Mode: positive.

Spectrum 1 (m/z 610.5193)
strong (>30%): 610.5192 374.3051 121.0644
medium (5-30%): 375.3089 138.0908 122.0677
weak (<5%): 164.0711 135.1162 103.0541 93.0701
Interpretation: Low-mass fragments fit 138.0908 C8H12NO+, 121.0644 C8H9O+. Eluted at 11.6 min.

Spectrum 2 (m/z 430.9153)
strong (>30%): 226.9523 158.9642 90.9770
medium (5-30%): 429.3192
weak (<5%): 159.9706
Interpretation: Reads as salt cluster ion (C6H6O12Na7+). Confidence 0.84. Eluted at 12.3 min.

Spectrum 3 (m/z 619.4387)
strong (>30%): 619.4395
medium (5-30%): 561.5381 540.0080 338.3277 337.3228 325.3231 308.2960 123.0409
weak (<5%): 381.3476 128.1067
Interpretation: Low-mass fragments fit 128.1067 C7H14NO+. Eluted at 10.7 min.

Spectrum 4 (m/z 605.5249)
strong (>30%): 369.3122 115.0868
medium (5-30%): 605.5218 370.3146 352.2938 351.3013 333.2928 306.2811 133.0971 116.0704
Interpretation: Low-mass fragments fit 133.0971 C5H13N2O2+, 116.0704 C5H10NO2+, 115.0868 C5H11N2O+. Eluted at 10.0 min.

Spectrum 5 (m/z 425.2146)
strong (>30%): 423.2347 423.2035 295.1515 [C14H24NaO5+] 237.1100 [C11H18NaO4+] 209.0766 179.0672 [C8H12NaO3+] 123.0416 [C5H8NaO2+]
medium (5-30%): 235.1294 [C12H20NaO3+] 195.0995 [C9H16NaO3+] 181.0812
Interpretation: Ion C20H34NaO8+, likely [M+Na]+ of C20H34O8; structure open. Confidence 0.85. Eluted at 11.5 min.

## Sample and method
Acquired on: maXis
Run type: standard
Method: LC-MS/MS positive mode, maXis Q-ToF
Material: synthetic N-acyl amide mixture from C16:1 fatty acid
Dataset: Synthetic mixtures of acyl amides
